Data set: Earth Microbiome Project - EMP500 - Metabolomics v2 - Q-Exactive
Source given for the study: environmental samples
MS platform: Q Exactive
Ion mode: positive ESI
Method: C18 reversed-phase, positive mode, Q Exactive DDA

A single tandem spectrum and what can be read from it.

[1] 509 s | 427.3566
add_peak(427.359, 1000) = C29H47O2+ (precursor)
add_peak(207.138, 384) = C13H19O2+
add_peak(215.143, 212) = C15H19O+
add_peak(161.132, 157) = C12H17+
add_peak(165.090, 88) = C10H13O2+
add_peak(119.086, 84) = C9H11+
add_peak(149.096, 64) = C10H13O+
add_peak(135.080, 60) = C9H11O+
add_peak(406.011, 59)
add_peak(228.827, 58)
Result: Ion formula probably C29H47O2+.
Chance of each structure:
C=C(C)CCCC(C)C1CCC2C3CC=C4CC(OC(C)=O)CCC4(C)C3CCC12C as [M+H]+ (10%)
CC(=O)OC1CCC2(C)C(=CCC3C2CCC2(C)C(C(C)=CCCC(C)C)CCC32)C1 as [M+H]+ (7%)
3b-acetoxycholest-5,24-diene, CC(=O)OC1CCC2(C)C(=CCC3C2CCC2(C)C(C(C)CCC=C(C)C)CCC32)C1 as [M+H]+ (5%)
C=C(CCCCC(C)C)C1CCC2C3CC=C4CC(OC=O)CCC4(C)C3CCC12C as [M+H]+ (4%)
24-hydroperoxy-24-vinylcholesterol, C=CC(CCC(C)C1CCC2C3CC=C4CC(O)CCC4(C)C3CCC12C)(OO)C(C)C as [M+H-H2O]+ (3%)
none of these (71%)
